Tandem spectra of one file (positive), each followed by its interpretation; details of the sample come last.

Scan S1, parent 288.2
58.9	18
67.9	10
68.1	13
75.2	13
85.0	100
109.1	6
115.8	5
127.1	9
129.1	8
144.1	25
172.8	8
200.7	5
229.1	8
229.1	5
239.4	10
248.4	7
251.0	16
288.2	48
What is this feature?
Tentative composition C15H30NO4+. A better scan would help confirm this. Eluted at 8.8 min. CE 15.

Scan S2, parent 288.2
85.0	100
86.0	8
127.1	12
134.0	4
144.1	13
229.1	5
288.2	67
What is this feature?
Tentative composition C15H30NO4+. A better scan would help confirm this. Eluted at 8.9 min. CE 15.

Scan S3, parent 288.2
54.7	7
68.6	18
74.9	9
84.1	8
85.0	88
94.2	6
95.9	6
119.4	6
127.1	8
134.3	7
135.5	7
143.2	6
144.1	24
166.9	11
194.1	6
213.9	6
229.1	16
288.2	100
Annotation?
Tentative composition C15H30NO4+. A better scan would help confirm this. Eluted at 8.7 min. CE 15.

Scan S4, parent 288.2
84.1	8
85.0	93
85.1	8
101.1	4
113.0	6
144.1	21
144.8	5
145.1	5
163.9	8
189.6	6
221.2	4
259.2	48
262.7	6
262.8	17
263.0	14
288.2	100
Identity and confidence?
Tentative composition C15H30NO4+. A better scan would help confirm this. Eluted at 8.9 min. CE 15.

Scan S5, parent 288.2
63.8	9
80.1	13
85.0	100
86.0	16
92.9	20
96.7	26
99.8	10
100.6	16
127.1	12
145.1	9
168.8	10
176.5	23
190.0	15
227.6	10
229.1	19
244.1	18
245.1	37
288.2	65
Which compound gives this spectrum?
Tentative composition C15H30NO4+. A better scan would help confirm this. Eluted at 9.0 min. CE 15.

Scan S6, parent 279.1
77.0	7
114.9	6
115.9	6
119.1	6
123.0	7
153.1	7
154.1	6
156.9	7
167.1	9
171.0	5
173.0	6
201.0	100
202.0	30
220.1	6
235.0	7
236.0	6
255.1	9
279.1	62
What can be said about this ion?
Composition C18H16OP+; not identified further. A better scan would help confirm this. Eluted at 9.0 min. CE 15.

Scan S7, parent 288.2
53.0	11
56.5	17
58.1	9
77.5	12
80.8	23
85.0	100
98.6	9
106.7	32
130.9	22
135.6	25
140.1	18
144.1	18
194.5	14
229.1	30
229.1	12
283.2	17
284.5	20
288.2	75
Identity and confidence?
Tentative composition C15H30NO4+. A better scan would help confirm this. Eluted at 9.0 min. CE 15.

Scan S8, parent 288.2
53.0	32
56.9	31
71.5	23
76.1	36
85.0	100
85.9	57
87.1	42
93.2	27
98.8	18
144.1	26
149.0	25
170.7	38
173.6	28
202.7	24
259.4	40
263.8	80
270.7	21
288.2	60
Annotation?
Tentative composition C15H30NO4+. A better scan would help confirm this. Eluted at 9.0 min. CE 15.

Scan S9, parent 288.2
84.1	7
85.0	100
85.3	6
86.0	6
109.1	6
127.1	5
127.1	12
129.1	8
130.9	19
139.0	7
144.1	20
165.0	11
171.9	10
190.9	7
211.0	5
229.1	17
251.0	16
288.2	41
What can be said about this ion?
Tentative composition C15H30NO4+. A better scan would help confirm this. Eluted at 9.0 min. CE 15.

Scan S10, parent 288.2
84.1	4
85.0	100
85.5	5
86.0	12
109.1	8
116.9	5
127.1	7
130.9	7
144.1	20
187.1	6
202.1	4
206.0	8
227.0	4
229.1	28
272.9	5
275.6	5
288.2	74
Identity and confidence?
Tentative composition C15H30NO4+. A better scan would help confirm this. Eluted at 8.9 min. CE 15.

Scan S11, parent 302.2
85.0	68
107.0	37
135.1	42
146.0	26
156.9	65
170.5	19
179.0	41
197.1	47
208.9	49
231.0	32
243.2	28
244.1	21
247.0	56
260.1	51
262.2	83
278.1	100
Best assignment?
Tentative composition C16H32NO4+. This spectrum alone may not be enough to confirm it. Eluted at 9.0 min. CE 15.

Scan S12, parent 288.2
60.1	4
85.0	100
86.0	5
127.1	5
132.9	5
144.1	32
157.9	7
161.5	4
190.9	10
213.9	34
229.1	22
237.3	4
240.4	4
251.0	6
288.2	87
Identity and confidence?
Tentative composition C15H30NO4+. A better scan would help confirm this. Eluted at 8.8 min. CE 15.

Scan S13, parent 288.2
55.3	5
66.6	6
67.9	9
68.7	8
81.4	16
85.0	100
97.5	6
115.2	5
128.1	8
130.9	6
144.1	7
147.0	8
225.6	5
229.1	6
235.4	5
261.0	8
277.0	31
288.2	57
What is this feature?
Tentative composition C15H30NO4+. A better scan would help confirm this. Eluted at 8.9 min. CE 15.

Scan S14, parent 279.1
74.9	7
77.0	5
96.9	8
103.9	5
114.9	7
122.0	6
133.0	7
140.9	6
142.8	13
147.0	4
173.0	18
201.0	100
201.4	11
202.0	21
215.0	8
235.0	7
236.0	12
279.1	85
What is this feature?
Composition C18H16OP+; not identified further. A better scan would help confirm this. Eluted at 8.9 min. CE 15.

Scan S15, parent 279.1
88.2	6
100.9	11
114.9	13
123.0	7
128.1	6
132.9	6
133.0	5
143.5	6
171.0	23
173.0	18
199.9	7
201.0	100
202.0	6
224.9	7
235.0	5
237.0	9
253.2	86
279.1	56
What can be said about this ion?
Composition C18H16OP+; not identified further. A better scan would help confirm this. Eluted at 8.9 min. CE 15.

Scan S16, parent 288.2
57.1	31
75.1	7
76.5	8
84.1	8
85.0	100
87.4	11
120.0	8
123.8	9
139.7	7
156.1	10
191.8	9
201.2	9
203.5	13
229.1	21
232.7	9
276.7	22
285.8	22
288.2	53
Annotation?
Tentative composition C15H30NO4+. A better scan would help confirm this. Eluted at 8.9 min. CE 15.

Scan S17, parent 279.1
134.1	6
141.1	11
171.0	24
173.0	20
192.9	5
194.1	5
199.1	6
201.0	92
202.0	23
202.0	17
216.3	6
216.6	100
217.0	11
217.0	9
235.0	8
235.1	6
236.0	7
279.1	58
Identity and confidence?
Composition C18H16OP+; not identified further. A better scan would help confirm this. Eluted at 8.8 min. CE 15.

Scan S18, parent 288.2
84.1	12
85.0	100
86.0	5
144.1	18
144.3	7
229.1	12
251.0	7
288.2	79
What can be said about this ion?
Tentative composition C15H30NO4+. A better scan would help confirm this. Eluted at 8.8 min. CE 15.

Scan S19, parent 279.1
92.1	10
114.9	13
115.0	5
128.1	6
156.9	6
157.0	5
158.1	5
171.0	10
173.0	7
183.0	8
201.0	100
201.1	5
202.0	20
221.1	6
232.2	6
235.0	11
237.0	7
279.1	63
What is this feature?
Composition C18H16OP+; not identified further. A better scan would help confirm this. Eluted at 9.0 min. CE 15.

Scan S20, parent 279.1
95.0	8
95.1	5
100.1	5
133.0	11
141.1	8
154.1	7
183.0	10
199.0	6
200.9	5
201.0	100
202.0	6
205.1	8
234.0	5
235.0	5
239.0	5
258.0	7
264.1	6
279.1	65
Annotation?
Composition C18H16OP+; not identified further. A better scan would help confirm this. Eluted at 8.9 min. CE 15.

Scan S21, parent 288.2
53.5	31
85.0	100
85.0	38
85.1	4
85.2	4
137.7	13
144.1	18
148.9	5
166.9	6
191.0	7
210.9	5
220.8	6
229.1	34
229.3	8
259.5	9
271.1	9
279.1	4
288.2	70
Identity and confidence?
Tentative composition C15H30NO4+. A better scan would help confirm this. Eluted at 9.0 min. CE 15.

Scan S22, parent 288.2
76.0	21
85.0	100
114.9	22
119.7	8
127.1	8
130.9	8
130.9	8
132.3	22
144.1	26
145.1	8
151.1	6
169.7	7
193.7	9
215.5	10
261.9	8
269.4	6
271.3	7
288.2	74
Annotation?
Tentative composition C15H30NO4+. A better scan would help confirm this. Eluted at 8.8 min. CE 15.

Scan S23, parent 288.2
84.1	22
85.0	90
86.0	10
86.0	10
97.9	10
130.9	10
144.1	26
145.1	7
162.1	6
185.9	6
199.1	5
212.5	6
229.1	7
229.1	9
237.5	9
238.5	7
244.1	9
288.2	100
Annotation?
Tentative composition C15H30NO4+. A better scan would help confirm this. Eluted at 9.0 min. CE 15.

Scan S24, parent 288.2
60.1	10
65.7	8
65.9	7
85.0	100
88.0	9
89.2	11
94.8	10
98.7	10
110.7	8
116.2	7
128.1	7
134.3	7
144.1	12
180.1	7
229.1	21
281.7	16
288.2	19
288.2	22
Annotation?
Tentative composition C15H30NO4+. A better scan would help confirm this. Eluted at 8.9 min. CE 15.

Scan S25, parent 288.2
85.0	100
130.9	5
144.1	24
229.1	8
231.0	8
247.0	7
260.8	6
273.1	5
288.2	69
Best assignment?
Tentative composition C15H30NO4+. A better scan would help confirm this. Eluted at 8.9 min. CE 15.

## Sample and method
MS platform: Waters SYNAPT G2-S
